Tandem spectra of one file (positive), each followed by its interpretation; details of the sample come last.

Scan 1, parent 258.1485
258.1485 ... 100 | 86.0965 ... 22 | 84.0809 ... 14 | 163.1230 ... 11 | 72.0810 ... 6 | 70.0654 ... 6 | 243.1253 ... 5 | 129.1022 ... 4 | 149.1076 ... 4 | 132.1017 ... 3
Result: Fragments with one fitting formula: 163.1230 C10H15N2+, 149.1076 C9H13N2+, 86.0965 C5H12N+, 84.0809 C5H10N+, 72.0810 C4H10N+, 70.0654 C4H8N+. Possible markers: 86.0965 (leucine or isoleucine immonium), 84.0809 (lysine or pipecolate immonium), 70.0654 (proline immonium). Observed at 135 s.

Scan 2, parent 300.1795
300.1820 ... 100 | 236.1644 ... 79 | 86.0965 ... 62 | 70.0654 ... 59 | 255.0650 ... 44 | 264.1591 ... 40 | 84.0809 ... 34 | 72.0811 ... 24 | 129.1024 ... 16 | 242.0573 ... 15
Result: Best ion formula, uncertain: C15H26NO5+. This ion alone may not settle the call. Confidence 0.68. Observed at 136 s.
Annotated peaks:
- 70.0654: C4H8N+
- 72.0811: C4H10N+
- 84.0809: C5H10N+
- 86.0965: C5H12N+
- 236.1644: C14H22NO2+ loss of CH2O2 + H2O
- 264.1591: C15H22NO3+ loss of 2 H2O
- 300.1820: C15H26NO5+ precursor

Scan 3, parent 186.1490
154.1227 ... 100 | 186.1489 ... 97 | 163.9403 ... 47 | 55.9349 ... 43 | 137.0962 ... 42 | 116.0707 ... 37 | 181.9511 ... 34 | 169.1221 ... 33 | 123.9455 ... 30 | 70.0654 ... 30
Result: Tentatively methyl 2-[1-(aminomethyl)cyclohexyl]acetate, COC(=O)CC1(CN)CCCCC1 (C10H19NO2, [M+H]+). Confidence 0.70. Observed at 139 s.
Ranked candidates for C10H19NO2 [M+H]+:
- methyl 2-[1-(aminomethyl)cyclohexyl]acetate, COC(=O)CC1(CN)CCCCC1 (0.70)
- other (0.30)
Annotated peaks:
- 70.0654: C4H8N+
- 116.0707: C5H10NO2+ loss of C5H10
- 137.0962: C9H13O+ loss of CH7NO
- 154.1227: C9H16NO+ loss of CH4O
- 169.1221: C10H17O2+ loss of NH3
- 186.1489: C10H20NO2+ precursor

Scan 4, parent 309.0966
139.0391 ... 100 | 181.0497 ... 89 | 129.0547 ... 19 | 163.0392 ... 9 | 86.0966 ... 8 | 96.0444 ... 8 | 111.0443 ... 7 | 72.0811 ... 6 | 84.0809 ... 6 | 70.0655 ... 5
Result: Best ion formula, uncertain: C15H17O7+. Confidence 0.88. Observed at 144 s.
Annotated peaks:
- 111.0443: C6H7O2+
- 129.0547: C6H9O3+
- 139.0391: C7H7O3+
- 163.0392: C9H7O3+
- 181.0497: C9H9O4+

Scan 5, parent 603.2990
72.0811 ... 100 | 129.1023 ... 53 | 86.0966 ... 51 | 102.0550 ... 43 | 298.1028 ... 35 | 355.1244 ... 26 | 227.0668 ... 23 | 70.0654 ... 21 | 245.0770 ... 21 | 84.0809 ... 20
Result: Fragments with one fitting formula: 129.1023 C6H13N2O+, 102.0550 C4H8NO2+, 86.0966 C5H12N+, 84.0809 C5H10N+, 72.0811 C4H10N+, 70.0654 C4H8N+. Possible markers: 86.0966 (leucine or isoleucine immonium), 84.0809 (lysine or pipecolate immonium), 70.0654 (proline immonium). Observed at 144 s.

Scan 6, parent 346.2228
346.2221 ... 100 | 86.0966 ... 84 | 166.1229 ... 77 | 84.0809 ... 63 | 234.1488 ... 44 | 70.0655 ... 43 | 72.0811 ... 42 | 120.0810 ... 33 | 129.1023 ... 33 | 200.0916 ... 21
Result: Best ion formula, uncertain: C17H32NO6+. The call may need more than this one scan. Confidence 0.54. Observed at 145 s.
Annotated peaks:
- 166.1229: C10H16NO+
- 200.0916: C9H14NO4+
- 234.1488: C14H20NO2+
- 346.2221: C17H32NO6+ precursor

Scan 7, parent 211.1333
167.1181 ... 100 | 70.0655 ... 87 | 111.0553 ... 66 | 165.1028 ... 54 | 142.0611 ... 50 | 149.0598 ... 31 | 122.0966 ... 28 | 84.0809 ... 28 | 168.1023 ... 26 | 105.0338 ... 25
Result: Fragments with one fitting formula: 168.1023 C9H14NO2+, 167.1181 C9H15N2O+, 165.1028 C9H13N2O+, 142.0611 C5H8N3O2+. Observed at 150 s.

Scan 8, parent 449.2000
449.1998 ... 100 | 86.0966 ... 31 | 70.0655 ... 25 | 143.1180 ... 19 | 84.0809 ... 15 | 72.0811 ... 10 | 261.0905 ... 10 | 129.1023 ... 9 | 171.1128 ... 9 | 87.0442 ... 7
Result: Fragments with one fitting formula: 171.1128 C8H15N2O2+, 143.1180 C7H15N2O+, 129.1023 C6H13N2O+, 87.0442 C4H7O2+, 86.0966 C5H12N+, 84.0809 C5H10N+, 72.0811 C4H10N+, 70.0655 C4H8N+. Possible markers: 86.0966 (leucine or isoleucine immonium), 84.0809 (lysine or pipecolate immonium), 70.0655 (proline immonium). Observed at 151 s.

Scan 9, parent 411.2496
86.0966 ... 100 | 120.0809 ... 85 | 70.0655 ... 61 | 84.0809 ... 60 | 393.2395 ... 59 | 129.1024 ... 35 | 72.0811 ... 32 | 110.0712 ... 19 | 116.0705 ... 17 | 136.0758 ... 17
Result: Mass differences fit H2O to 393.2395. Tentative formulas, best first: C22H31N6O2+ (87% of fragment height); C21H35N2O6+ (82% of fragment height). The first would be C22H30N6O2 as [M+H]+. Under C22H31N6O2+: fragment formulas: 393.2395 C22H29N6O+, 136.0758 C8H10NO+, 129.1024 C6H13N2O+, 120.0809 C8H10N+, 116.0705 C5H10NO2+, 110.0712 C5H8N3+, 86.0966 C5H12N+, 84.0809 C5H10N+, 72.0811 C4H10N+, 70.0655 C4H8N+. Observed at 153 s.

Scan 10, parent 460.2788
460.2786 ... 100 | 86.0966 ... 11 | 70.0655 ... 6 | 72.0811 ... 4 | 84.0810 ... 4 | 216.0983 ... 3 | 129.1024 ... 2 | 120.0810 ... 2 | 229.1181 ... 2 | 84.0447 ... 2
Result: Best ion formula, uncertain: C20H38N5O7+. A better scan would help confirm this. Confidence 0.52. Observed at 155 s.
Annotated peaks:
- 70.0655: C4H8N+
- 72.0811: C4H10N+
- 84.0447: C4H6NO+
- 84.0810: C5H10N+
- 86.0966: C5H12N+
- 120.0810: C8H10N+
- 129.1024: C6H13N2O+
- 216.0983: C8H14N3O4+
- 229.1181: C10H17N2O4+
- 460.2786: C20H38N5O7+ precursor

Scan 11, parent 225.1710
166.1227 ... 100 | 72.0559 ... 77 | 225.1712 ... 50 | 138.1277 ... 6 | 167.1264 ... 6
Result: Tentative formulas, best first: C11H21N4O+ (82% of fragment height). The first would be C11H20N4O as [M+H]+. Under C11H21N4O+: peaks explained: 166.1227 C10H16NO+, 138.1277 C9H16N+. Observed at 159 s.

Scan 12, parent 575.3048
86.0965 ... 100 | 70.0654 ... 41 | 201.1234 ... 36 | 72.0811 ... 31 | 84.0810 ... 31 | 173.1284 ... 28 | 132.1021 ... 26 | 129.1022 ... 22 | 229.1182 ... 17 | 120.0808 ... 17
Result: Best ion formula, uncertain: C24H43N6O10+. The call may need more than this one scan. Confidence 0.51. Observed at 159 s.
Annotated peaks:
- 70.0654: C4H8N+
- 72.0811: C4H10N+
- 84.0810: C5H10N+
- 86.0965: C5H12N+
- 120.0808: C8H10N+
- 129.1022: C6H13N2O+
- 132.1021: C6H14NO2+
- 173.1284: C8H17N2O2+
- 201.1234: C9H17N2O3+
- 229.1182: C10H17N2O4+

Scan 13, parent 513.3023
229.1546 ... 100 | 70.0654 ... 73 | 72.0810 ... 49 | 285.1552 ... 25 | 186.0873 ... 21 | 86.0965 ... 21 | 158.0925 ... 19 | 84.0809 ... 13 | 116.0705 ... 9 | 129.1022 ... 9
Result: Fragments with one fitting formula: 158.0925 C6H12N3O2+, 129.1022 C6H13N2O+, 116.0705 C5H10NO2+, 86.0965 C5H12N+, 84.0809 C5H10N+, 72.0810 C4H10N+, 70.0654 C4H8N+. Possible markers: 86.0965 (leucine or isoleucine immonium), 70.0654 (proline immonium). Tentative formulas, best first: C23H41N6O7+ (97% of fragment height). Observed at 160 s.

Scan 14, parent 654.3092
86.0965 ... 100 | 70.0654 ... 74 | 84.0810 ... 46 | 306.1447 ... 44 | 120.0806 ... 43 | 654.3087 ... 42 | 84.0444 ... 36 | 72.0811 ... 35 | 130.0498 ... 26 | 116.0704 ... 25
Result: Fragments with one fitting formula: 130.0498 C5H8NO3+, 120.0806 C8H10N+, 116.0704 C5H10NO2+, 86.0965 C5H12N+, 84.0810 C5H10N+, 84.0444 C4H6NO+, 72.0811 C4H10N+, 70.0654 C4H8N+. Possible markers: 120.0806 (phenylalanine immonium), 86.0965 (leucine or isoleucine immonium), 84.0810 (lysine or pipecolate immonium). Observed at 163 s.

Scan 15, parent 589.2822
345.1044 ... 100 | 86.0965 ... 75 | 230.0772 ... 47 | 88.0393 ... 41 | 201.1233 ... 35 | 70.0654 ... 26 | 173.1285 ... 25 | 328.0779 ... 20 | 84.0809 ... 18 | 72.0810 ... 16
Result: Fragments with one fitting formula: 173.1285 C8H17N2O2+, 88.0393 C3H6NO2+, 86.0965 C5H12N+, 84.0809 C5H10N+, 72.0810 C4H10N+, 70.0654 C4H8N+. Possible markers: 86.0965 (leucine or isoleucine immonium), 84.0809 (lysine or pipecolate immonium), 70.0654 (proline immonium). Observed at 163 s.

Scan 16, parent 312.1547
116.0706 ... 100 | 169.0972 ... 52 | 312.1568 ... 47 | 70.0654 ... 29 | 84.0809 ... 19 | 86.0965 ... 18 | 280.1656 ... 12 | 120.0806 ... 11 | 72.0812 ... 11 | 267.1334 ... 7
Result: Best ion formula, uncertain: C14H22N3O5+. The call may need more than this one scan. Confidence 0.60. Observed at 165 s.
Annotated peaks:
- 70.0654: C4H8N+
- 72.0812: C4H10N+
- 84.0809: C5H10N+
- 86.0965: C5H12N+
- 116.0706: C5H10NO2+
- 120.0806: C8H10N+
- 169.0972: C8H13N2O2+
- 267.1334: C13H19N2O4+ loss of CH3NO
- 312.1568: C14H22N3O5+ precursor

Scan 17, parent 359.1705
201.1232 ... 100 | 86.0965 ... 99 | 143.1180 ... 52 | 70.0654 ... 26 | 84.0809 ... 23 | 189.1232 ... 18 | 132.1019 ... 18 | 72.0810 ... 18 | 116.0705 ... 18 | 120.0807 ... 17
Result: Best ion formula, uncertain: C18H23N4O4+. Confidence 0.69. Observed at 166 s.
Annotated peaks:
- 70.0654: C4H8N+
- 72.0810: C4H10N+
- 84.0809: C5H10N+
- 86.0965: C5H12N+
- 116.0705: C5H10NO2+
- 120.0807: C8H10N+
- 132.1019: C6H14NO2+
- 143.1180: C7H15N2O+
- 189.1232: C8H17N2O3+
- 201.1232: C9H17N2O3+

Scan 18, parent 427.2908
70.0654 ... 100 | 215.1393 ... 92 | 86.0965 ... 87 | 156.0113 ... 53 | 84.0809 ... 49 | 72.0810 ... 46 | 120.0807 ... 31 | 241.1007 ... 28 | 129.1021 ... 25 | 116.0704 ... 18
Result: Best ion formula, uncertain: C21H39N4O5+. Confidence 0.70. Observed at 167 s.
Annotated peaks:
- 70.0654: C4H8N+
- 72.0810: C4H10N+
- 84.0809: C5H10N+
- 86.0965: C5H12N+
- 116.0704: C5H10NO2+
- 120.0807: C8H10N+
- 129.1021: C6H13N2O+
- 215.1393: C10H19N2O3+

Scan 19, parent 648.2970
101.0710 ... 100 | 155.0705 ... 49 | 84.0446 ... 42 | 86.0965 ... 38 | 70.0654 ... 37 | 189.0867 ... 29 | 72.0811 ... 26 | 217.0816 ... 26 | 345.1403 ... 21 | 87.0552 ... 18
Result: Fragments with one fitting formula: 155.0705 C8H11O3+, 101.0710 C4H9N2O+, 87.0552 C3H7N2O+, 86.0965 C5H12N+, 84.0446 C4H6NO+, 72.0811 C4H10N+, 70.0654 C4H8N+. Possible markers: 86.0965 (leucine or isoleucine immonium), 84.0446 (glutamate or glutamine fragment), 70.0654 (proline immonium). Observed at 167 s.

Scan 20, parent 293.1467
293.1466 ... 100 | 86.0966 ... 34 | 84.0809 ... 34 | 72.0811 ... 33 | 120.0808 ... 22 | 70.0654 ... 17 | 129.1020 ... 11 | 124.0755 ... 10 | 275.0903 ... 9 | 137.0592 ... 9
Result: Fragments with one fitting formula: 124.0755 C7H10NO+, 120.0808 C8H10N+, 86.0966 C5H12N+, 84.0809 C5H10N+, 72.0811 C4H10N+, 70.0654 C4H8N+. Possible markers: 120.0808 (phenylalanine immonium), 86.0966 (leucine or isoleucine immonium), 84.0809 (lysine or pipecolate immonium). Tentative formulas, best first: C10H21N4O6+ (82% of fragment height). Observed at 170 s.

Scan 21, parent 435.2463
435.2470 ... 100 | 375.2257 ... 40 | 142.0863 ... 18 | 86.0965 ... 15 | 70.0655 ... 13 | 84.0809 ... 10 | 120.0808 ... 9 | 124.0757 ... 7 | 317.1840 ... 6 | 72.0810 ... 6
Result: Mass differences fit C2H4O2 to 375.2257. Fragments with one fitting formula: 142.0863 C7H12NO2+, 124.0757 C7H10NO+, 120.0808 C8H10N+, 86.0965 C5H12N+, 84.0809 C5H10N+, 72.0810 C4H10N+, 70.0655 C4H8N+. Possible markers: 120.0808 (phenylalanine immonium), 86.0965 (leucine or isoleucine immonium), 84.0809 (lysine or pipecolate immonium). Observed at 172 s.

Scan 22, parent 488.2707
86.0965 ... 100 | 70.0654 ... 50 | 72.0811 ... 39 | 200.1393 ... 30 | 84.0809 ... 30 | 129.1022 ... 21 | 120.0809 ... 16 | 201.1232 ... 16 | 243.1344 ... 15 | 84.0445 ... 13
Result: Best ion formula, uncertain: C21H38N5O8+. Confidence 0.78. Observed at 172 s.
Annotated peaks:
- 70.0654: C4H8N+
- 72.0811: C4H10N+
- 84.0445: C4H6NO+
- 84.0809: C5H10N+
- 86.0965: C5H12N+
- 120.0809: C8H10N+
- 129.1022: C6H13N2O+
- 200.1393: C9H18N3O2+
- 201.1232: C9H17N2O3+
- 243.1344: C11H19N2O4+

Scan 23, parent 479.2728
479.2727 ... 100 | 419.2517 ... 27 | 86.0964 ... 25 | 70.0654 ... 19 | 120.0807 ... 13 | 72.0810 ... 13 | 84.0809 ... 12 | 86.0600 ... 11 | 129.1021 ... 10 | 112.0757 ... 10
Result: Best ion formula, uncertain: C23H40N2NaO7+. This ion alone may not settle the call. Confidence 0.71. Observed at 174 s.
Annotated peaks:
- 70.0654: C4H8N+
- 72.0810: C4H10N+
- 84.0809: C5H10N+
- 86.0600: C4H8NO+
- 86.0964: C5H12N+
- 112.0757: C6H10NO+
- 120.0807: C8H10N+
- 129.1021: C6H13N2O+
- 419.2517: C21H36N2NaO5+ loss of C2H4O2
- 479.2727: C23H40N2NaO7+ precursor

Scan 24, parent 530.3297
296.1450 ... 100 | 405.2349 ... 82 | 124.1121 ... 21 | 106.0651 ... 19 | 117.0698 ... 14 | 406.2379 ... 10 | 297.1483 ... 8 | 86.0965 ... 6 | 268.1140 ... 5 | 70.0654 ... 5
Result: C29H42F2N5O2+; most likely C29H41F2N5O2 as [M+H]+. No structure assigned. Class: Tropane alkaloids. Confidence 0.87. Observed at 176 s.
Ranked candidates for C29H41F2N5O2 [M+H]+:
- Cc1nnc(C(C)C)n1C1CC2CCC(C1)N2CCC(NC(=O)C1CCC(F)(F)C(O)C1)c1ccccc1 (0.13)
- Cc1nnc(C(C)C)n1C1CC2CCC(C1)N2CCC(NC(=O)C1CCC(F)(F)CC1O)c1ccccc1 (0.08)
- 4-Hydroxyphenyl Maraviroc, Cc1nnc(C(C)C)n1C1CC2CCC(C1)N2CCC(NC(=O)C1CCC(F)(F)CC1)c1ccc(O)cc1 (0.06)
- other (0.73)
Annotated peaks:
- 70.0654: C4H8N+
- 86.0965: C5H12N+
- 106.0651: C7H8N+
- 117.0698: C9H9+
- 124.1121: C8H14N+

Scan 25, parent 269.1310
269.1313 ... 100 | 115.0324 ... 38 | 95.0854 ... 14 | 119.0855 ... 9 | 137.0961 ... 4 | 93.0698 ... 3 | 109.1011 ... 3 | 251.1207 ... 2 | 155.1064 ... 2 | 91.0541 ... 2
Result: Best ion formula, uncertain: C13H21N2O2S+. Confidence 0.62. Observed at 178 s.
Annotated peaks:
- 91.0541: C7H7+
- 93.0698: C7H9+
- 95.0854: C7H11+
- 109.1011: C8H13+
- 115.0324: C4H7N2S+
- 119.0855: C9H11+
- 137.0961: C9H13O+
- 155.1064: C9H15O2+
- 251.1207: C13H19N2OS+ loss of H2O
- 269.1313: C13H21N2O2S+ precursor

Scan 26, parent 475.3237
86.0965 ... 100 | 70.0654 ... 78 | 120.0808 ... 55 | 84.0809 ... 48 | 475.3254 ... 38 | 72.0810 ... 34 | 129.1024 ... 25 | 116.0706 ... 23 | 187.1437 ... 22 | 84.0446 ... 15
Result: Fragments with one fitting formula: 129.1024 C6H13N2O+, 120.0808 C8H10N+, 116.0706 C5H10NO2+, 86.0965 C5H12N+, 84.0809 C5H10N+, 84.0446 C4H6NO+, 72.0810 C4H10N+, 70.0654 C4H8N+. Possible markers: 120.0808 (phenylalanine immonium), 86.0965 (leucine or isoleucine immonium), 84.0809 (lysine or pipecolate immonium). Tentative formulas, best first: C21H43N6O6+ (100% of fragment height); C22H39N10O2+ (97% of fragment height). Observed at 179 s.

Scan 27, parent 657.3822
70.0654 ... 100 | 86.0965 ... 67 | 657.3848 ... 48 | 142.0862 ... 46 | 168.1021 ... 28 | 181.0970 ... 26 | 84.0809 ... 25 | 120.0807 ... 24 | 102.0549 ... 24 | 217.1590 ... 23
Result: Fragments with one fitting formula: 142.0862 C7H12NO2+, 120.0807 C8H10N+, 102.0549 C4H8NO2+, 86.0965 C5H12N+, 84.0809 C5H10N+, 70.0654 C4H8N+. Possible markers: 120.0807 (phenylalanine immonium), 86.0965 (leucine or isoleucine immonium), 84.0809 (lysine or pipecolate immonium). Observed at 186 s.

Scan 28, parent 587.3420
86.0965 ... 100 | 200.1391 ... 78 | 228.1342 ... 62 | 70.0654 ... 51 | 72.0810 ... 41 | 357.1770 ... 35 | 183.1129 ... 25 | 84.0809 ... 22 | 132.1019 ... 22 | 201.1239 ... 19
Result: Best ion formula, uncertain: C26H47N6O9+. Confidence 0.61. Observed at 186 s.
Annotated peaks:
- 70.0654: C4H8N+
- 72.0810: C4H10N+
- 84.0809: C5H10N+
- 86.0965: C5H12N+
- 132.1019: C6H14NO2+
- 183.1129: C9H15N2O2+
- 200.1391: C9H18N3O2+
- 201.1239: C9H17N2O3+
- 228.1342: C10H18N3O3+
- 357.1770: C15H25N4O6+

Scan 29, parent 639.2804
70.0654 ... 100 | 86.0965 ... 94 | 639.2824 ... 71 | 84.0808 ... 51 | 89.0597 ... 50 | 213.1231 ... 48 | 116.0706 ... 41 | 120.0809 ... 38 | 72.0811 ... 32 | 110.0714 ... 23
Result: Fragments with one fitting formula: 120.0809 C8H10N+, 116.0706 C5H10NO2+, 110.0714 C5H8N3+, 89.0597 C4H9O2+, 86.0965 C5H12N+, 84.0808 C5H10N+, 72.0811 C4H10N+, 70.0654 C4H8N+. Possible markers: 120.0809 (phenylalanine immonium), 110.0714 (histidine immonium), 89.0597 (polyethylene glycol unit). Observed at 188 s.

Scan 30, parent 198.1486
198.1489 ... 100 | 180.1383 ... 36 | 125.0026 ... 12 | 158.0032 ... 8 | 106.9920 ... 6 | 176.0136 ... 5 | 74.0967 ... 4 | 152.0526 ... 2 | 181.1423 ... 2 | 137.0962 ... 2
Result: Best ion formula, uncertain: C11H20NO2+. The call may need more than this one scan. Confidence 0.83. Observed at 195 s.
Annotated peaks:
- 74.0967: C4H12N+
- 137.0962: C9H13O+ loss of C2H7NO
- 180.1383: C11H18NO+ loss of H2O
- 198.1489: C11H20NO2+ precursor

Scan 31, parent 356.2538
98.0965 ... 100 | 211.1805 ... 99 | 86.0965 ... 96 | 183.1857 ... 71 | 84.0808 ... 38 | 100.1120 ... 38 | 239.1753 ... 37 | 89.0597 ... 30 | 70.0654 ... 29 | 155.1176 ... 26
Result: Best ion formula, uncertain: C18H34N3O4+. Confidence 0.70. Observed at 196 s.
Annotated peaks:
- 70.0654: C4H8N+
- 84.0808: C5H10N+
- 86.0965: C5H12N+
- 98.0965: C6H12N+
- 100.1120: C6H14N+
- 155.1176: C8H15N2O+
- 183.1857: C11H23N2+
- 211.1805: C12H23N2O+
- 239.1753: C13H23N2O2+

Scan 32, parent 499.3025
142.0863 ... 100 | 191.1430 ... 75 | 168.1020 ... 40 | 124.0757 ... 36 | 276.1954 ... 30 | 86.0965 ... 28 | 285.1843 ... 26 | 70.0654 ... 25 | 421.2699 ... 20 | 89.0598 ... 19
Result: Best ion formula, uncertain: C25H43N2O8+. Confidence 0.53. Observed at 197 s.
Annotated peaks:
- 70.0654: C4H8N+
- 86.0965: C5H12N+
- 89.0598: C4H9O2+
- 124.0757: C7H10NO+
- 142.0863: C7H12NO2+
- 168.1020: C9H14NO2+
- 191.1430: C13H19O+
- 276.1954: C17H26NO2+
- 421.2699: C23H37N2O5+ loss of C2H6O3

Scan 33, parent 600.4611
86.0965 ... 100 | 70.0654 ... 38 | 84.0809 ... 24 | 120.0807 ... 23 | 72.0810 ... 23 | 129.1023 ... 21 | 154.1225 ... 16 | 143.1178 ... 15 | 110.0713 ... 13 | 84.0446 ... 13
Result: Fragments with one fitting formula: 154.1225 C9H16NO+, 143.1178 C7H15N2O+, 129.1023 C6H13N2O+, 120.0807 C8H10N+, 110.0713 C5H8N3+, 86.0965 C5H12N+, 84.0809 C5H10N+, 84.0446 C4H6NO+, 72.0810 C4H10N+, 70.0654 C4H8N+. Possible markers: 120.0807 (phenylalanine immonium), 86.0965 (leucine or isoleucine immonium), 84.0809 (lysine or pipecolate immonium). Observed at 200 s.

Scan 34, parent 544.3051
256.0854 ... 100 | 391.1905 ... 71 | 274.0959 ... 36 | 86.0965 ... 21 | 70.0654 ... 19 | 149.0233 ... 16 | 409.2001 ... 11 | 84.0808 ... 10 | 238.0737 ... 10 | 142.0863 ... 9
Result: Fragments with one fitting formula: 142.0863 C7H12NO2+, 86.0965 C5H12N+, 84.0808 C5H10N+, 70.0654 C4H8N+. Possible markers: 86.0965 (leucine or isoleucine immonium), 70.0654 (proline immonium). Observed at 200 s.

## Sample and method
Organism: Homo sapiens
Acquired on: Q Exactive
Material: stool
Treatment: stored in buffer
Method: C18 RP UHPLC positive, Q Exactive
Study: Neurogerm Core buffer-stored samples.
Repository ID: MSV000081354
